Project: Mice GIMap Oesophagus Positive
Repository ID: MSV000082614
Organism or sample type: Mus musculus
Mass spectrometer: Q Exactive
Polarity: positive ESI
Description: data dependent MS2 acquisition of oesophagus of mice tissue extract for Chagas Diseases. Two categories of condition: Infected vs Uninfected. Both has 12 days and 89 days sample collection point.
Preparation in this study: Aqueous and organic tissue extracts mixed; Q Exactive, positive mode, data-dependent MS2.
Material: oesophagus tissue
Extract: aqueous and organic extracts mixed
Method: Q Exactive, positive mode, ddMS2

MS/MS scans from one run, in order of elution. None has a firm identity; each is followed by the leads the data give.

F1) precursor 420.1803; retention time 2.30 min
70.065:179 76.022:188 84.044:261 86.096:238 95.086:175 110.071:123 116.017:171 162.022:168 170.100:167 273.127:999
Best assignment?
Small ions: 110.071 C5H8N3+, 95.086 C7H11+, 86.096 C5H12N+, 84.044 C4H6NO+, 70.065 C4H8N+. Often a marker: 84.044 (glutamate or glutamine fragment), 70.065 (proline immonium); isomers are possible. Tentative formulas, best first: C17H30N3O7S+ 0.43. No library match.

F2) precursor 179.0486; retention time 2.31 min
58.995:239[C2H3S+] 76.022:999[C2H6NS+] 91.054:118 105.070:148 116.016:240[C4H6NOS+ (CH5NO2 lost)] 119.085:126 136.021:102 144.012:106[C5H6NO2S+ (H2O + NH3 lost)] 162.022:170[C5H8NO3S+ (NH3 lost)] 164.040:176
Best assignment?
[M+H]+ of C5H10N2O3S; probably Cys-gly, NC(CS)C(=O)NCC(=O)O or a near isomer. Likely class: Carboxylic acids and derivatives. Estimated probability 0.81.
Ranked candidates for C5H10N2O3S [M+H]+: Cys-gly, NC(CS)C(=O)NCC(=O)O 81%; something else 19%

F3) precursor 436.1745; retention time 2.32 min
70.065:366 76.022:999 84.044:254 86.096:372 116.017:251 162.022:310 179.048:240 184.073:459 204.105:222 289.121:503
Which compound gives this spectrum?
Tentative formulas, best first: C17H30N3O8S+ 0.61. The first would be C17H29N3O8S as [M+H]+. Assuming C17H30N3O8S+: assigned ions: 289.121 C12H21N2O4S+, 204.105 C9H18NO2S+, 162.022 C5H8NO3S+, 116.017 C4H6NOS+, 86.096 C5H12N+, 84.044 C4H6NO+, 76.022 C2H6NS+, 70.065 C4H8N+. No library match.

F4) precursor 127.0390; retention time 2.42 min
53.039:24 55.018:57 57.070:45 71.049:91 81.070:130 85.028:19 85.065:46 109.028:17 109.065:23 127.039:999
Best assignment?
Ion formula C6H7O3+; adduct and structure open.

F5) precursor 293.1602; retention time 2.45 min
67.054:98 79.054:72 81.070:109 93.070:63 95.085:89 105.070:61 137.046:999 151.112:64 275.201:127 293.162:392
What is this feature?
Tentative formulas, best first: C14H21N4O3+ 0.59; C14H29O2S2+ 0.10. The first would be C14H20N4O3 as [M+H]+. Assuming C14H21N4O3+: peaks explained: 151.112 C10H15O+, 137.046 C5H5N4O+, 105.070 C8H9+, 95.085 C7H11+, 93.070 C7H9+, 81.070 C6H9+, 79.054 C6H7+, 67.054 C5H7+. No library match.

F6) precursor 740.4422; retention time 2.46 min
56.050:168[C3H6N+] 70.065:999[C4H8N+] 72.081:283[C4H10N+] 84.044:320[C4H6NO+] 84.081:632[C5H10N+] 86.096:424[C5H12N+] 110.071:431[C5H8N3+] 120.081:272[C8H10N+] 129.102:283[C6H13N2O+] 136.076:170[C8H10NO+]
Annotation?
Best ion formula, uncertain: C32H66N7O8S2+. This ion alone may not settle the call. Estimated probability 0.52.

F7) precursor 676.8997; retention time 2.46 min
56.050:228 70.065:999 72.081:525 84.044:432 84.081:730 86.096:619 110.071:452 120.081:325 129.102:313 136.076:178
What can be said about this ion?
Small ions: 136.076 C8H10NO+, 129.102 C6H13N2O+, 120.081 C8H10N+, 110.071 C5H8N3+, 86.096 C5H12N+, 84.081 C5H10N+, 84.044 C4H6NO+, 72.081 C4H10N+, 70.065 C4H8N+, 56.050 C3H6N+. Often a marker: 136.076 (tyrosine immonium), 120.081 (phenylalanine immonium), 110.071 (histidine immonium); isomers are possible. No formula scored well. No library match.

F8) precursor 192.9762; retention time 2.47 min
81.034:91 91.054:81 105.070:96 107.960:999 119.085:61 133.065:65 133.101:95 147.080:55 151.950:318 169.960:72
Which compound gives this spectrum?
No formula scored well. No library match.
